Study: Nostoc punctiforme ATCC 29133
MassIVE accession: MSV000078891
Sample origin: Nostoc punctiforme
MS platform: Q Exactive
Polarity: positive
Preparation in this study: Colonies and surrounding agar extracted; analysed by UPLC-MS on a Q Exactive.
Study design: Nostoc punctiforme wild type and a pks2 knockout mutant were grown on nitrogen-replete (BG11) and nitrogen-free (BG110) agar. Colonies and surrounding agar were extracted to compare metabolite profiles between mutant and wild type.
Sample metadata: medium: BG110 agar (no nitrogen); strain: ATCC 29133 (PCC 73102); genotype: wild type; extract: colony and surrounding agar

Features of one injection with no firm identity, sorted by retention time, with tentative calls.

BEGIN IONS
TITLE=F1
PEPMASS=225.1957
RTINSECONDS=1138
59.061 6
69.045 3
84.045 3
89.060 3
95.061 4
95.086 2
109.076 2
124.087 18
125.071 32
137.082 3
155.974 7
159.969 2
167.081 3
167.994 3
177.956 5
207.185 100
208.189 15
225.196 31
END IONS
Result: Low-mass fragments fit 59.061 C2H7N2+. No confident formula. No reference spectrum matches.

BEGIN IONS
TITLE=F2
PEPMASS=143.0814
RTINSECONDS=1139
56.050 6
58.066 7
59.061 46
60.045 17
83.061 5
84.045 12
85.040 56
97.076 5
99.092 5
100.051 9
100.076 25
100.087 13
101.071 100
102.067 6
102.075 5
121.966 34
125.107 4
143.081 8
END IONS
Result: Low-mass fragments fit 102.067 C3H8N3O+, 101.071 C4H9N2O+, 100.076 C5H10NO+, 100.051 C3H6N3O+, 97.076 C5H9N2+, 85.040 C3H5N2O+, 84.045 C4H6NO+, 60.045 C2H6NO+, 59.061 C2H7N2+, 58.066 C3H8N+, 56.050 C3H6N+. No confident formula. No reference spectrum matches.

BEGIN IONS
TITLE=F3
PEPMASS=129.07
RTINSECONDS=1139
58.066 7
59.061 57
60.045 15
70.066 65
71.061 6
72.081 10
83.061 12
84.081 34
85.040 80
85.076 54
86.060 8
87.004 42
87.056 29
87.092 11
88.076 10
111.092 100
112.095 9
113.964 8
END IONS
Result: No confident formula. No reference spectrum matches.

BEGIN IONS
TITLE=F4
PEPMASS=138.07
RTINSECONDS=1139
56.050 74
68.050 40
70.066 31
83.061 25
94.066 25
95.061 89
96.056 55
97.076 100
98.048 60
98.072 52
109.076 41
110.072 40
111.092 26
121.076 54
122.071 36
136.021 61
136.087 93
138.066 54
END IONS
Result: No confident formula. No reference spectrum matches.

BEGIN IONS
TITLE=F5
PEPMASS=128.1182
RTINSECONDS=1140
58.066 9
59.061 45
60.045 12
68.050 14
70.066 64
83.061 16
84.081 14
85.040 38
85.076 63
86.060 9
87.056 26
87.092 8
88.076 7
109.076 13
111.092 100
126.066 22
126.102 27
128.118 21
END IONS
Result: Low-mass fragments fit 126.102 C6H12N3+, 111.092 C6H11N2+, 87.092 C4H11N2+, 85.076 C4H9N2+, 84.081 C5H10N+, 83.061 C4H7N2+, 70.066 C4H8N+, 68.050 C4H6N+, 59.061 C2H7N2+, 58.066 C3H8N+. Possible markers: 70.066 (proline immonium). No confident formula. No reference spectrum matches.

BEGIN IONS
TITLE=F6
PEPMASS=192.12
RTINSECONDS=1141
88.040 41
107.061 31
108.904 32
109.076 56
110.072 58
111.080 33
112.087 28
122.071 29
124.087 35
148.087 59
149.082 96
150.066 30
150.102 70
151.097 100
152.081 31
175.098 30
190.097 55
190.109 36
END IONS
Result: No confident formula. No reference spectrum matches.

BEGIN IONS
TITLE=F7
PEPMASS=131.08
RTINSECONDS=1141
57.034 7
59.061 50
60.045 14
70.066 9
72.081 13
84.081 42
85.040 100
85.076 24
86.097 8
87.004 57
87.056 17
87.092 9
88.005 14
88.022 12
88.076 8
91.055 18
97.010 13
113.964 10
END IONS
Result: Low-mass fragments fit 88.076 C4H10NO+, 87.092 C4H11N2+, 87.056 C3H7N2O+, 85.076 C4H9N2+, 85.040 C3H5N2O+, 84.081 C5H10N+, 59.061 C2H7N2+. Possible markers: 84.081 (lysine or pipecolate immonium). No confident formula. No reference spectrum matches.

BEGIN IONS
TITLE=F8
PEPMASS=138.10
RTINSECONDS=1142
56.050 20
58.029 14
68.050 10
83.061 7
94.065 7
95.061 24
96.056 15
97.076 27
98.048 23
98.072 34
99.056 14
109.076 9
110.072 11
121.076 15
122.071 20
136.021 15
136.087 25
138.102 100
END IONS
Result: Low-mass fragments fit 56.050 C3H6N+. No confident formula. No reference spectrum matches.

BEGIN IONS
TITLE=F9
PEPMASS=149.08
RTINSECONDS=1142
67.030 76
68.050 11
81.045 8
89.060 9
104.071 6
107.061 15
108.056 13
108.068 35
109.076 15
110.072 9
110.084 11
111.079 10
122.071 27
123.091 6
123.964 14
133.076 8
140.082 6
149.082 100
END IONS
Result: Low-mass fragments fit 110.072 C5H8N3+, 104.071 C4H10NO2+, 89.060 C4H9O2+, 81.045 C4H5N2+, 68.050 C4H6N+, 67.030 C3H3N2+. No confident formula. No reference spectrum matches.

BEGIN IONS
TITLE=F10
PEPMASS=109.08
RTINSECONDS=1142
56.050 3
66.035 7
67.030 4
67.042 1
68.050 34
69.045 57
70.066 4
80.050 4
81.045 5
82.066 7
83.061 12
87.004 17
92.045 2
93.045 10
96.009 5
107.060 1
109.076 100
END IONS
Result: No confident formula. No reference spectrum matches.

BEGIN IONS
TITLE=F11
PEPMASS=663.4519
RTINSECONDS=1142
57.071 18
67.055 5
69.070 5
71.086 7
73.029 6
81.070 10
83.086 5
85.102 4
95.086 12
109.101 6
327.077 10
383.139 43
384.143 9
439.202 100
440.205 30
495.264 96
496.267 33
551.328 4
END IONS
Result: Low-mass fragments fit 109.101 C8H13+, 95.086 C7H11+, 83.086 C6H11+, 81.070 C6H9+, 73.029 C3H5O2+, 71.086 C5H11+, 57.071 C4H9+. No confident formula. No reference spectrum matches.

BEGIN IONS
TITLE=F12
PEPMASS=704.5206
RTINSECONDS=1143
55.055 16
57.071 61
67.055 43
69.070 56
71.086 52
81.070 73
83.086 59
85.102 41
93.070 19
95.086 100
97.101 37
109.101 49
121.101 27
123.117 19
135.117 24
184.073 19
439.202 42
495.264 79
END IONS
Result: Low-mass fragments fit 135.117 C10H15+, 123.117 C9H15+, 121.101 C9H13+, 109.101 C8H13+, 97.101 C7H13+, 95.086 C7H11+, 93.070 C7H9+, 85.102 C6H13+, 83.086 C6H11+, 81.070 C6H9+, 71.086 C5H11+, 69.070 C5H9+, 67.055 C5H7+, 57.071 C4H9+, 55.055 C4H7+. No confident formula. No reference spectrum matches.

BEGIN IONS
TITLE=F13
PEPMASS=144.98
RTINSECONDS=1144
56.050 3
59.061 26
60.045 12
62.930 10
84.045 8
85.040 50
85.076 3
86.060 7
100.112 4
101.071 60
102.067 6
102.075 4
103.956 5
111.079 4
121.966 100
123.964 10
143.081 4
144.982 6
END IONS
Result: No confident formula. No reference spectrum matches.

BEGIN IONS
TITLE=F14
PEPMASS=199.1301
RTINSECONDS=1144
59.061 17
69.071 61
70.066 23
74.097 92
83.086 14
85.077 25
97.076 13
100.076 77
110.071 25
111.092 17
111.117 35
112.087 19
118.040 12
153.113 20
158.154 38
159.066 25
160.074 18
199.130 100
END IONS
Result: Low-mass fragments fit 112.087 C5H10N3+, 110.071 C5H8N3+. Possible markers: 110.071 (histidine immonium). No confident formula. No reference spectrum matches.

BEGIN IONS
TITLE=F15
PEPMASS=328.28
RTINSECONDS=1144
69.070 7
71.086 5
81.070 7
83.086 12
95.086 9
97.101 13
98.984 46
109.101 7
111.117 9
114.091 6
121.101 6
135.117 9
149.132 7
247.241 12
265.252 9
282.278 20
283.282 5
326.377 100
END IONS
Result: Low-mass fragments fit 121.101 C9H13+, 114.091 C6H12NO+, 111.117 C8H15+, 109.101 C8H13+, 97.101 C7H13+, 95.086 C7H11+, 83.086 C6H11+, 81.070 C6H9+, 71.086 C5H11+, 69.070 C5H9+. No confident formula. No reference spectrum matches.

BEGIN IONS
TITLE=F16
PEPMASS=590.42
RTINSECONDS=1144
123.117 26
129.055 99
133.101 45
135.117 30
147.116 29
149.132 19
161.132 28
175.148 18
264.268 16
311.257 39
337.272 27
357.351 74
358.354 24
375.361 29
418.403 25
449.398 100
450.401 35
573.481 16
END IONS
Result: Low-mass fragments fit 161.132 C12H17+, 149.132 C11H17+, 135.117 C10H15+, 133.101 C10H13+, 123.117 C9H15+. No confident formula. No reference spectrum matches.

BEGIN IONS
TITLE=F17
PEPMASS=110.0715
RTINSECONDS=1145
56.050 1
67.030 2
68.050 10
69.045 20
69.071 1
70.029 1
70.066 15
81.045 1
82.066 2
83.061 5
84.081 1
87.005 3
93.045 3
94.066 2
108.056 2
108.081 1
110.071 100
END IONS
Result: Low-mass fragments fit 108.056 C5H6N3+, 93.045 C5H5N2+, 83.061 C4H7N2+, 82.066 C5H8N+, 69.045 C3H5N2+, 68.050 C4H6N+, 67.030 C3H3N2+. No confident formula. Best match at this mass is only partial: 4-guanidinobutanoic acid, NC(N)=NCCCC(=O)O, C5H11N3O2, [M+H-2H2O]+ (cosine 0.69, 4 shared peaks).

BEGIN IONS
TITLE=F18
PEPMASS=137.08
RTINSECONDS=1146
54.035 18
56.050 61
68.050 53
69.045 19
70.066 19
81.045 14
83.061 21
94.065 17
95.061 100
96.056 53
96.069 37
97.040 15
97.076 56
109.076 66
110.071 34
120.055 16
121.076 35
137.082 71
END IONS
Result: Low-mass fragments fit 83.061 C4H7N2+, 70.066 C4H8N+, 69.045 C3H5N2+, 68.050 C4H6N+, 56.050 C3H6N+, 54.035 C3H4N+. Possible markers: 70.066 (proline immonium). No confident formula. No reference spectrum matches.

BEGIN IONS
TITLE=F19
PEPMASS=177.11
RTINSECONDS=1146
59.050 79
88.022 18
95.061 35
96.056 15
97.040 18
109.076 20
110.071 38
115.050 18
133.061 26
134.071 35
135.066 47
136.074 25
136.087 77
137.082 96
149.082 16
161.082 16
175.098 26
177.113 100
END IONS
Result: Low-mass fragments fit 110.071 C5H8N3+, 109.076 C6H9N2+, 96.056 C4H6N3+, 95.061 C5H7N2+. Possible markers: 110.071 (histidine immonium). No confident formula. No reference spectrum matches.

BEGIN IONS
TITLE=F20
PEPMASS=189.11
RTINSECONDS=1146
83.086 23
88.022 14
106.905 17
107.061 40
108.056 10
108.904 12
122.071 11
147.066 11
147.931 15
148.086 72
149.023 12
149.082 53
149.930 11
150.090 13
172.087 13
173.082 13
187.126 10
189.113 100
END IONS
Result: Low-mass fragments fit 122.071 C6H8N3+, 108.056 C5H6N3+, 107.061 C6H7N2+. No confident formula. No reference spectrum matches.

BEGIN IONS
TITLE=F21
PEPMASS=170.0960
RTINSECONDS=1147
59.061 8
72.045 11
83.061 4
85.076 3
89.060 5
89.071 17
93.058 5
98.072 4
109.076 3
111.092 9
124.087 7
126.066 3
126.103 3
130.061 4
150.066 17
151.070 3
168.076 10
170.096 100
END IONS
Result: No confident formula. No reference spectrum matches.

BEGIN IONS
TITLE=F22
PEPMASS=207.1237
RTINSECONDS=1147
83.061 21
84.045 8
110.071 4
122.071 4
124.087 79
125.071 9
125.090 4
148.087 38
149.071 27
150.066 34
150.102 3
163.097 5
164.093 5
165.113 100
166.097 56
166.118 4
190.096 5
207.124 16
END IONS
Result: Low-mass fragments fit 124.087 C6H10N3+, 84.045 C4H6NO+, 83.061 C4H7N2+. No confident formula. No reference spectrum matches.

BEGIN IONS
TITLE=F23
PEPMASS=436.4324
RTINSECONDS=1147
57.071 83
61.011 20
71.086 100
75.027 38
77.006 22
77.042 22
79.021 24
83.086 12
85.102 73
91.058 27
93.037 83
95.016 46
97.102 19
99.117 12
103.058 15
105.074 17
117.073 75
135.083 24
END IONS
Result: Low-mass fragments fit 99.117 C7H15+, 97.102 C7H13+, 85.102 C6H13+, 83.086 C6H11+, 71.086 C5H11+, 57.071 C4H9+. No confident formula. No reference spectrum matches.

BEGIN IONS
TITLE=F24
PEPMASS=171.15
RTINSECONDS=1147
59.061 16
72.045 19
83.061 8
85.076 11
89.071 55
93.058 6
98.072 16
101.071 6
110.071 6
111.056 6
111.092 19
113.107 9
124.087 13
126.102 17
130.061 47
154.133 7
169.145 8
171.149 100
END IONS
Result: Low-mass fragments fit 113.107 C6H13N2+, 111.092 C6H11N2+, 101.071 C4H9N2O+, 98.072 C4H8N3+, 89.071 C3H9N2O+, 85.076 C4H9N2+, 83.061 C4H7N2+, 72.045 C3H6NO+, 59.061 C2H7N2+. No confident formula. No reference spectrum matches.

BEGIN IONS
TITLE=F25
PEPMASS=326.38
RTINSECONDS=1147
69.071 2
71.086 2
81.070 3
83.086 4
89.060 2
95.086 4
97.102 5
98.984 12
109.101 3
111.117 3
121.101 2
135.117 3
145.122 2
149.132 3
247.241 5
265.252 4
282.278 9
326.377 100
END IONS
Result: Low-mass fragments fit 121.101 C9H13+, 111.117 C8H15+, 109.101 C8H13+, 97.102 C7H13+, 95.086 C7H11+, 89.060 C4H9O2+, 83.086 C6H11+, 81.070 C6H9+, 71.086 C5H11+, 69.071 C5H9+. Possible markers: 89.060 (polyethylene glycol unit). No confident formula. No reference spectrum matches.
